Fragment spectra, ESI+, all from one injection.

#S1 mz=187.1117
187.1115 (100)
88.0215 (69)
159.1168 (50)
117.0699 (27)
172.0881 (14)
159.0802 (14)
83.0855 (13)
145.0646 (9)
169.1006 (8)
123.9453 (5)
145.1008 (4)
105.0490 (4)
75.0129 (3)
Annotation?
Composition C13H15O+; not identified further. RT = 12.1 min.
Fragment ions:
  83.0855: C6H11+
  117.0699: C9H9+
  145.0646: C10H9O+
  145.1008: C11H13+
  159.0802: C11H11O+
  159.1168: C12H15+
  169.1006: C13H13+
  172.0881: C12H12O+•
  187.1115: C13H15O+ (precursor)

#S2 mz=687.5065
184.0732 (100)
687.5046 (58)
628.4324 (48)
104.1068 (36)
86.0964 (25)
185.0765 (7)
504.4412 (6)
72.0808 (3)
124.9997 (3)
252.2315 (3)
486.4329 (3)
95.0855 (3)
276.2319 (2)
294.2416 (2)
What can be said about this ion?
Ranked ion formulas (unconfirmed): C37H72N2O7P+ 0.85. The first would be C37H71N2O7P as [M+H]+. Assuming C37H72N2O7P+: fragment formulas: 628.4324 C34H63NO7P+, 504.4412 C32H58NO3+, 184.0732 C5H15NO4P+, 104.1068 C5H14NO+, 86.0964 C5H12N+. Neutral losses: C3H9N to 628.4324. RT = 13.9 min

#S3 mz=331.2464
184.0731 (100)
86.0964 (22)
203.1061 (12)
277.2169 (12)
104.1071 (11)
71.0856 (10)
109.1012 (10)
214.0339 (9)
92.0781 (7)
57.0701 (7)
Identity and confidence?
By mass alone: 109.1012 C8H13+, 104.1071 C5H14NO+, 86.0964 C5H12N+, 71.0856 C5H11+, 57.0701 C4H9+. RT = 13.5 min

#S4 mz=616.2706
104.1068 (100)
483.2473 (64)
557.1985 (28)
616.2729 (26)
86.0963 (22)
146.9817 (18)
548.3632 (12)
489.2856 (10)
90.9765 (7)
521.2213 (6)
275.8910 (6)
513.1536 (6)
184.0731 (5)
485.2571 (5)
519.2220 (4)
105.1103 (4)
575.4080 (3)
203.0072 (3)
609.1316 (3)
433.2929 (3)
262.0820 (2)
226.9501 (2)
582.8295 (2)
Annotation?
Neutral losses: C3H9N to 557.1985. By mass alone: 104.1068 C5H14NO+, 86.0963 C5H12N+. Commonly read as 104.1068 (choline), though other structures fit. RT = 18.0 min

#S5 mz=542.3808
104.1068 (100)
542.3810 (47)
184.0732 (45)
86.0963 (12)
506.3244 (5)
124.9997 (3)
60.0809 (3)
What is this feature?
C26H57NO8P+; most likely C26H56NO8P as [M+H]+. No structure assigned. Class: Glycerophospholipids. RT = 13.5 min.
Fragment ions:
  86.0963: C5H12N+
  104.1068: C5H14NO+
  184.0732: C5H15NO4P+
  542.3810: C26H57NO8P+ (precursor)

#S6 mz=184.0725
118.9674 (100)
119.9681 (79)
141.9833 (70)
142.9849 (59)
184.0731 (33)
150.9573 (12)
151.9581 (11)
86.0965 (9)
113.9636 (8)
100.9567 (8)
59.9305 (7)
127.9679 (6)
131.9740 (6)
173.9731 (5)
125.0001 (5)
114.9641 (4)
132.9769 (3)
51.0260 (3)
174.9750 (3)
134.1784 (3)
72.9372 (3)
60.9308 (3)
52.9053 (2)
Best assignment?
Composition C5H15NO4P+; not identified further. This scan alone may not settle the call. Much of the strong signal is not assigned to this ion. RT = 18.0 min

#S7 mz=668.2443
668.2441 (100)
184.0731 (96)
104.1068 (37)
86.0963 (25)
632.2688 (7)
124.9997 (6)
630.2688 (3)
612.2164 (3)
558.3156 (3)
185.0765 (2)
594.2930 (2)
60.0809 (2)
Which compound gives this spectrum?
By mass alone: 104.1068 C5H14NO+, 86.0963 C5H12N+. Commonly read as 104.1068 (choline), though other structures fit. RT = 13.5 min

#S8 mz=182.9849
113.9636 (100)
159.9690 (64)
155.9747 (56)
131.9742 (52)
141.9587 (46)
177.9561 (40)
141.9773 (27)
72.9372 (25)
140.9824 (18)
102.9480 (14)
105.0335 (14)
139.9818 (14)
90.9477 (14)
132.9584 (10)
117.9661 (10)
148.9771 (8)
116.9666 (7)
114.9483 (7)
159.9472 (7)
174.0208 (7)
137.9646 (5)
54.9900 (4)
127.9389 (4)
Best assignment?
Reads as inorganic or metal-containing ion. RT = 19.1 min

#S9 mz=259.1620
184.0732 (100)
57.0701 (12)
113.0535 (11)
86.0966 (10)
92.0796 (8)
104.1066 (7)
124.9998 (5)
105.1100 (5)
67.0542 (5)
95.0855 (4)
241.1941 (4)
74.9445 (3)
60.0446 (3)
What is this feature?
By mass alone: 104.1066 C5H14NO+, 86.0966 C5H12N+, 57.0701 C4H9+. RT = 13.4 min

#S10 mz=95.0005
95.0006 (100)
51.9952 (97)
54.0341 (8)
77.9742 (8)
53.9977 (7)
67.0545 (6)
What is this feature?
Likely chlorourea, NC(=O)NCl (CH3ClN2O, [M+H]+). Class: Carboxylic acids and derivatives. RT = 17.8 min.
Fragment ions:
  77.9742: CHClNO+
  95.0006: CH4ClN2O+ (precursor)
Chance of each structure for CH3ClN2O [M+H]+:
  chlorourea, NC(=O)NCl, p=0.74
  not listed, p=0.26

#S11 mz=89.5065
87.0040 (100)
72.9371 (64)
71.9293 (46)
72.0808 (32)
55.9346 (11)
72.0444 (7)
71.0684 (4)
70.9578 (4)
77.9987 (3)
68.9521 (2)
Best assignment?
Unassigned. RT = 18.7 min

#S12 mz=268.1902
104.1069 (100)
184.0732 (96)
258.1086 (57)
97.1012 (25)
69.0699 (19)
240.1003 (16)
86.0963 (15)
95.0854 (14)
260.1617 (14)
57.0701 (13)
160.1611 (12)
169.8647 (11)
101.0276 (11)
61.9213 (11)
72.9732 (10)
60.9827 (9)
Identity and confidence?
By mass alone: 104.1069 C5H14NO+, 97.1012 C7H13+, 95.0854 C7H11+, 86.0963 C5H12N+, 69.0699 C5H9+, 57.0701 C4H9+. Commonly read as 104.1069 (choline), though other structures fit. RT = 12.1 min

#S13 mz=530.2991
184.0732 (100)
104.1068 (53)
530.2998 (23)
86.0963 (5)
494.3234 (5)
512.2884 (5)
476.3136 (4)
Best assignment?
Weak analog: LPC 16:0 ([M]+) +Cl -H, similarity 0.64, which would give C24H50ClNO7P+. By mass alone: 104.1068 C5H14NO+, 86.0963 C5H12N+. Commonly read as 104.1068 (choline), though other structures fit. RT = 15.1 min

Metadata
Sample origin: Homo sapiens
Material: plasma
Method: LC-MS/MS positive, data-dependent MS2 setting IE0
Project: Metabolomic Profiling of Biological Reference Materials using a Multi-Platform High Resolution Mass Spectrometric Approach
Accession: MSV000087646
